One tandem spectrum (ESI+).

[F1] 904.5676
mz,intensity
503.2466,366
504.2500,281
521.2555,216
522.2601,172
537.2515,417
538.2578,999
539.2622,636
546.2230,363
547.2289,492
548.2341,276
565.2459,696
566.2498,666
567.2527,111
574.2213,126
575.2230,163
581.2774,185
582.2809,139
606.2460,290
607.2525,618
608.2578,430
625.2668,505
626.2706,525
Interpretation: Tentative composition C55H75N4O7+. The selected precursor is its M+1 isotope peak. It comes off at 7.0 min. Energy setting: 30.

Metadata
Source: Acinetobacter johnsonii
Mass spectrometer: Thermo Orbitrap Exploris 120
Run details: group: psychrophile; method: positive ion mode; strain: isolate F22; treatment: psychrophilic isolate inoculated, 6.5 C for 10 days; material: sterilized milk culture; chromatography: Reversed phase; ACQUITY UPLC HSS T3 (150 x 2.1mm,1.8um)
Study: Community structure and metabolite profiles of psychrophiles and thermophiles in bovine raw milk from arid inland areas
